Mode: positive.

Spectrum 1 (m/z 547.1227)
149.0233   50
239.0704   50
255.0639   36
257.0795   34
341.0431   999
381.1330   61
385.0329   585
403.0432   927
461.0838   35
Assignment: Ion formula probably C29H23O11+. Confidence 0.63. tR 7.9 min.
Assigned peaks: 149.0233 C8H5O3+ | 239.0704 C15H11O3+

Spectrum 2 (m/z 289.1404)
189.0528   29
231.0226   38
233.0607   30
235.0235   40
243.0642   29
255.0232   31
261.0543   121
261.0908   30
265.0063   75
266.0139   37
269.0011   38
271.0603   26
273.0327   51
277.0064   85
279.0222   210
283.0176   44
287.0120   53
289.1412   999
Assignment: Ion formula probably C15H22NaO4+. This scan alone may not settle the call. tR 7.2 min.

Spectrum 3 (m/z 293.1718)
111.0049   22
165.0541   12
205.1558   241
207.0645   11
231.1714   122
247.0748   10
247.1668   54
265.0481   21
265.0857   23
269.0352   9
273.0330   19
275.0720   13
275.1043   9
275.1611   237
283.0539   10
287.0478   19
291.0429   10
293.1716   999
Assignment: Likely formula C15H26O4 ([M+Na]+, ion C15H26NaO4+). Confidence 0.82. tR 6.7 min.
Assigned peaks: 111.0049 C3H4NaO3+ (C12H22O lost) | 205.1558 C12H22NaO+ (C3H4O3 lost) | 231.1714 C14H24NaO+ (CH2O3 lost) | 247.1668 C14H24NaO2+ (CH2O2 lost) | 275.1611 C15H24NaO3+ (H2O lost) | 293.1716 C15H26NaO4+ precursor

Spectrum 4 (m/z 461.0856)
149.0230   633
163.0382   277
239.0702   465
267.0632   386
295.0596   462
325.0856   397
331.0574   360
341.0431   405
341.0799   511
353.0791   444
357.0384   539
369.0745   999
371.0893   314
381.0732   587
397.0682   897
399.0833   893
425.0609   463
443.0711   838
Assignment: Likely formula C25H16O9 ([M+H]+, ion C25H17O9+). Confidence 0.83. tR 7.2 min.
Assigned peaks: 149.0230 C8H5O3+ | 163.0382 C9H7O3+ | 239.0702 C15H11O3+ | 295.0596 C17H11O5+ (C8H6O4 lost) | 325.0856 C22H13O3+ (C3H4O6 lost) | 341.0799 C22H13O4+ (C3H4O5 lost) | 353.0791 C23H13O4+ (C2H4O5 lost) | 369.0745 C23H13O5+ (C2H4O4 lost) | 371.0893 C23H15O5+ (C2H2O4 lost) | 381.0732 C24H13O5+ (CH4O4 lost) | 397.0682 C24H13O6+ (CH2O2 + H2O lost) | 399.0833 C24H15O6+ (CH2O3 lost)
Structure candidates for C25H16O9 [M+H]+, most likely first: O=C(O)C=CC=CC1=C(c2ccccc2C(=O)O)C(=O)C(O)=C(c2ccccc2C(=O)O)C1=O: 0.12 | other: 0.88

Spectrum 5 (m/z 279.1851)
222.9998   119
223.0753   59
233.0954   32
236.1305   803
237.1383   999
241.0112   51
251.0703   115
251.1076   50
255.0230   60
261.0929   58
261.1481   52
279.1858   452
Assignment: Likely formula C19H22N2 ([M+H]+, ion C19H23N2+). This scan alone may not settle the call. Confidence 0.84. tR 6.8 min.
Assigned peaks: 236.1305 C16H16N2+• | 237.1383 C16H17N2+ (C3H6 lost) | 279.1858 C19H23N2+ precursor

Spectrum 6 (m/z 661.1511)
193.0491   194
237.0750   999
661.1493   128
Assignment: Likely formula C32H30O14 ([M+Na]+, ion C32H30NaO14+). Likely class: Benzene and substituted derivatives. Confidence 0.83. tR 7.5 min.
Assigned peaks: 193.0491 C10H9O4+ | 237.0750 C12H13O5+ | 661.1493 C32H30NaO14+ precursor
Structure candidates for C32H30O14 [M+Na]+, most likely first: O=C(OCCO)c1ccc(C(=O)OCCOC(=O)c2ccc(C(=O)OCCOC(=O)c3ccc(C(=O)OCCO)cc3)cc2)cc1: 0.46 | O=C(OCCO)c1cccc(C(=O)OCCOC(=O)c2ccc(C(=O)OCCOC(=O)c3cccc(C(=O)OCCO)c3)cc2)c1: 0.03 | other: 0.51

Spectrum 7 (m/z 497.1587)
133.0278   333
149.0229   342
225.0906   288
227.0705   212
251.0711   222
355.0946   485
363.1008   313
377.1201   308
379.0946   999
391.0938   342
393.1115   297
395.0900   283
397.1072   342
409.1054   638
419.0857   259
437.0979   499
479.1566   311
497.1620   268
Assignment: Ion formula probably C30H25O7+. Confidence 0.60. tR 7.4 min.
Assigned peaks: 133.0278 C8H5O2+ | 149.0229 C8H5O3+ | 225.0906 C15H13O2+ | 227.0705 C14H11O3+ | 355.0946 C23H15O4+ (C7H10O3 lost) | 363.1008 C25H15O3+ (C5H10O4 lost) | 379.0946 C25H15O4+ (C5H10O3 lost) | 391.0938 C26H15O4+ (C4H10O3 lost) | 393.1115 C26H17O4+ (C4H8O3 lost) | 395.0900 C25H15O5+ (C5H10O2 lost) | 397.1072 C25H17O5+ (C5H8O2 lost) | 409.1054 C26H17O5+ (C4H8O2 lost) | 497.1620 C30H25O7+ precursor

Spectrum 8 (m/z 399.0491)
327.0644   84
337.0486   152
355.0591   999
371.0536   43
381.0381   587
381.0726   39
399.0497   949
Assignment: Ion formula probably C23H11O7+. Confidence 0.64. tR 6.7 min.
Assigned peaks: 327.0644 C21H11O4+ (C2O3 lost) | 399.0497 C23H11O7+ precursor

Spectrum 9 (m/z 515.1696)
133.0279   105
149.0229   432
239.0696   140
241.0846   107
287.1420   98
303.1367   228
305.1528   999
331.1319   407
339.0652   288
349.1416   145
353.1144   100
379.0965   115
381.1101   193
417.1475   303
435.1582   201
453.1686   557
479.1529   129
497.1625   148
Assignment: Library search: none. Ranked ion formulas (unconfirmed): C30H27O8+ 0.86. Assuming C30H27O8+: main product ions: 453.1686 C29H25O5+, 435.1582 C29H23O4+, 417.1475 C29H21O3+, 381.1101 C25H17O4+, 379.0965 C25H15O4+, 349.1416 C22H21O4+, 331.1319 C22H19O3+, 305.1528 C21H21O2+, 303.1367 C21H19O2+, 287.1420 C21H19O+, 241.0846 C15H13O3+, 239.0696 C15H11O3+, 149.0229 C8H5O3+, 133.0279 C8H5O2+. tR 7.0 min.

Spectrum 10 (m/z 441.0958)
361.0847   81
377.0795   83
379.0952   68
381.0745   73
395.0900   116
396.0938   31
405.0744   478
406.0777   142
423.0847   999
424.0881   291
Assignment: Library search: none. No formula scored well. Neutral losses: H2O to 423.0847, 2 H2O to 405.0744, CH2O2 to 395.0900. tR 8.0 min.

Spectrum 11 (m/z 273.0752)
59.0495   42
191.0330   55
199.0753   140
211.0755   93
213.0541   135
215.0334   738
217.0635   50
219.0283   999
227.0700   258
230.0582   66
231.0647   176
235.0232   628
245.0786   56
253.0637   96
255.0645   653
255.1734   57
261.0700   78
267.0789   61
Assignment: Likely formula C15H12O5 ([M+H]+, ion C15H13O5+). Confidence 0.84. tR 7.1 min.
Assigned peaks: 59.0495 C3H7O+ | 191.0330 C10H7O4+ (C5H6O lost) | 199.0753 C13H11O2+ (C2H2O3 lost) | 211.0755 C14H11O2+ (CH2O3 lost) | 213.0541 C13H9O3+ (C2H4O2 lost) | 215.0334 C12H7O4+ (C3H6O lost) | 219.0283 C11H7O5+ (C4H6 lost) | 227.0700 C14H11O3+ (CH2O2 lost) | 231.0647 C13H11O4+ (C2H2O lost) | 255.0645 C15H11O4+ (H2O lost)

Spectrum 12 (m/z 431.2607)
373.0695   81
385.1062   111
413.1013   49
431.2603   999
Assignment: The ion is C20H40NaO8+. This ion alone may not settle the call. tR 7.3 min.

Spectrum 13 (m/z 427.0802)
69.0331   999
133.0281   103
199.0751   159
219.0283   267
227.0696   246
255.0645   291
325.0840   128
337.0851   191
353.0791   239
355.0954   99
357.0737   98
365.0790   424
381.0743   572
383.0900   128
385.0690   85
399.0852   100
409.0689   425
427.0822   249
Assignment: The ion is C25H15O7+. Confidence 0.99. tR 7.1 min.
Assigned peaks: 133.0281 C8H5O2+ | 219.0283 C11H7O5+ | 325.0840 C22H13O3+ (C3H2O4 lost) | 337.0851 C23H13O3+ (C2H2O4 lost) | 353.0791 C23H13O4+ (C2H2O3 lost) | 355.0954 C23H15O4+ (C2O3 lost) | 357.0737 C22H13O5+ (C3H2O2 lost) | 365.0790 C24H13O4+ (CH2O3 lost) | 381.0743 C24H13O5+ (CH2O2 lost) | 383.0900 C24H15O5+ (CO2 lost) | 385.0690 C23H13O6+ (C2H2O lost) | 399.0852 C24H15O6+ (CO lost) | 409.0689 C25H13O6+ (H2O lost) | 427.0822 C25H15O7+ precursor

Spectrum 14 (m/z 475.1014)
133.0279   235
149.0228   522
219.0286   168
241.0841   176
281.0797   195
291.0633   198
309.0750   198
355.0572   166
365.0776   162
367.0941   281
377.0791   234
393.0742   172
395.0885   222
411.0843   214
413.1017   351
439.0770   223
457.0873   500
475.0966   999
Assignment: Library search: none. No formula scored well. Neutral losses: CH2O2 + H2O to 411.0843. tR 7.0 min.

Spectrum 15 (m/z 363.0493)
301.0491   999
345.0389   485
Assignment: Ion formula probably C20H11O7+. Confidence 0.60. tR 6.8 min.

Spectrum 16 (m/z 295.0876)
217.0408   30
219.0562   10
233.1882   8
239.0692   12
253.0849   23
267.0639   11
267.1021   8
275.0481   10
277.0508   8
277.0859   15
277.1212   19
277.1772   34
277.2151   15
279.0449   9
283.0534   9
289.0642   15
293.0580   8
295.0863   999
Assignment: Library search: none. No formula scored well. Neutral losses: C6H6 to 217.0408. tR 7.3 min.

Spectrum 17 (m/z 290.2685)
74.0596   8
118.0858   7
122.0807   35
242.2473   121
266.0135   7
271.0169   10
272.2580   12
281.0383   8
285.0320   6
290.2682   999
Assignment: [M+H]+ of C16H35NO3; a weak lead is N,N-bis(2-hydroxyethyl)dodecan-1-amine oxide, CCCCCCCCCCCC[N+]([O-])(CCO)CCO or something close to it. Likely class: Organonitrogen compounds. Confidence 0.65. tR 7.5 min.
Assigned peaks: 74.0596 C3H8NO+ | 118.0858 C5H12NO2+ (C11H24O lost) | 122.0807 C4H12NO3+ (C12H24 lost) | 242.2473 C15H32NO+ (CH4O2 lost) | 272.2580 C16H34NO2+ (H2O lost) | 290.2682 C16H36NO3+ precursor
Structure candidates for C16H35NO3 [M+H]+, most likely first: N,N-bis(2-hydroxyethyl)dodecan-1-amine oxide, CCCCCCCCCCCC[N+]([O-])(CCO)CCO: 0.65 | other: 0.35

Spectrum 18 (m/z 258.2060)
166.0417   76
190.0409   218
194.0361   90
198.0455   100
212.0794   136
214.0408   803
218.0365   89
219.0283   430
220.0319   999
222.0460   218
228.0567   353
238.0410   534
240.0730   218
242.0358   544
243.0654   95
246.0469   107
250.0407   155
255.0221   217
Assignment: The ion is C14H28NO3+. This scan alone may not settle the call. tR 8.0 min.

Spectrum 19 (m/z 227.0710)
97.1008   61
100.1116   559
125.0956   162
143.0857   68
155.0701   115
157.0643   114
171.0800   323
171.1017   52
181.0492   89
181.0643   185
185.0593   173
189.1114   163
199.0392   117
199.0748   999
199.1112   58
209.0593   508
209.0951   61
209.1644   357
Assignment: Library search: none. No formula scored well. Neutral losses: H2O to 209.0593, CO to 199.0748, C2H2O to 185.0593, CH2O2 to 181.0643. tR 6.9 min.

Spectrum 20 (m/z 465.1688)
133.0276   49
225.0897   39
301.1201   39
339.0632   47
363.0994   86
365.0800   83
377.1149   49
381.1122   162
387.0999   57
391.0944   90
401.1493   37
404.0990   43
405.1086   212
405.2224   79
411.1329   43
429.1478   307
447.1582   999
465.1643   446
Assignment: Likely formula C30H24O5 ([M+H]+, ion C30H25O5+). Confidence 0.73. tR 7.9 min.
Assigned peaks: 133.0276 C8H5O2+ | 363.0994 C25H15O3+ (C5H10O2 lost) | 365.0800 C24H13O4+ (C6H12O lost) | 377.1149 C26H17O3+ (C4H8O2 lost) | 381.1122 C25H17O4+ (C5H8O lost) | 387.0999 C27H15O3+ (C3H10O2 lost) | 391.0944 C26H15O4+ (C4H10O lost) | 429.1478 C30H21O3+ (2 H2O lost) | 447.1582 C30H23O4+ (H2O lost) | 465.1643 C30H25O5+ precursor

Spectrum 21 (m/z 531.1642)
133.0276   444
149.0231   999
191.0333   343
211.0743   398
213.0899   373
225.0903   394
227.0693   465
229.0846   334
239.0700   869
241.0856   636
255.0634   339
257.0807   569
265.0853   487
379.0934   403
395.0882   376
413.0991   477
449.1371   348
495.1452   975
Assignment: Ion formula probably C30H27O9+. Confidence 0.65. tR 7.2 min.
Assigned peaks: 133.0276 C8H5O2+ | 149.0231 C8H5O3+ | 191.0333 C10H7O4+ | 211.0743 C14H11O2+ | 213.0899 C14H13O2+ | 225.0903 C15H13O2+ | 227.0693 C14H11O3+ | 229.0846 C14H13O3+ | 239.0700 C15H11O3+ | 241.0856 C15H13O3+ | 255.0634 C15H11O4+ | 257.0807 C15H13O4+ | 265.0853 C17H13O3+ | 413.0991 C25H17O6+ (C5H10O3 lost) | 449.1371 C29H21O5+ (CH6O4 lost)

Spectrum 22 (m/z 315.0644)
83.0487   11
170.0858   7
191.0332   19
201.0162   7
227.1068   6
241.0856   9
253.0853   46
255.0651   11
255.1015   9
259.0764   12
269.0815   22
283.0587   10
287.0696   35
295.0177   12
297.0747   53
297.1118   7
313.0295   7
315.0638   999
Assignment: Ion formula probably C20H11O4+. tR 7.1 min.

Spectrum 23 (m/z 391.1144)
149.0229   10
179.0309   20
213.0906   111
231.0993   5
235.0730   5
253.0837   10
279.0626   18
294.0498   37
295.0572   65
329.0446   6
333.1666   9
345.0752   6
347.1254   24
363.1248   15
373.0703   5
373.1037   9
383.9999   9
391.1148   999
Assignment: Ion formula probably C21H20NaO6+. Confidence 0.84. tR 7.2 min.
Assigned peaks: 149.0229 C8H5O3+ | 179.0309 C7H8NaO4+ | 213.0906 C14H13O2+ (C7H7NaO4 lost) | 235.0730 C14H12NaO2+ (C7H8O4 lost) | 253.0837 C14H14NaO3+ (C7H6O3 lost) | 279.0626 C15H12NaO4+ (C6H8O2 lost) | 294.0498 C15H11NaO5+• | 295.0572 C15H12NaO5+ (C6H8O lost) | 347.1254 C20H20NaO4+ (CO2 lost) | 373.1037 C21H18NaO5+ (H2O lost) | 391.1148 C21H20NaO6+ precursor

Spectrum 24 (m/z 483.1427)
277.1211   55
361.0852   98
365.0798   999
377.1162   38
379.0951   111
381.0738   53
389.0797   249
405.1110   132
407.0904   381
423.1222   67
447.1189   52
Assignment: Ion formula probably C29H23O7+. Confidence 0.79. tR 7.8 min.
Assigned peaks: 277.1211 C19H17O2+ | 361.0852 C25H13O3+ (C4H10O4 lost) | 365.0798 C24H13O4+ (C5H10O3 lost) | 379.0951 C25H15O4+ (C4H8O3 lost) | 381.0738 C24H13O5+ (C5H10O2 lost) | 405.1110 C27H17O4+ (C2H6O3 lost) | 407.0904 C26H15O5+ (C3H8O2 lost) | 423.1222 C27H19O5+ (C2H4O2 lost)

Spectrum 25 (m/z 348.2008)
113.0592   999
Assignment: Ion formula probably C16H30NO7+. This scan alone may not settle the call. Confidence 0.83. tR 7.6 min.
Assigned peaks: 113.0592 C6H9O2+

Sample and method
Source given for the study: environmental samples
Acquired on: LTQ Orbitrap Elite
Study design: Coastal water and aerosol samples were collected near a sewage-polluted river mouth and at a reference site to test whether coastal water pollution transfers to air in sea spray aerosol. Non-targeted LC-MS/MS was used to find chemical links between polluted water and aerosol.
This injection: material: sea spray aerosol on filter
Data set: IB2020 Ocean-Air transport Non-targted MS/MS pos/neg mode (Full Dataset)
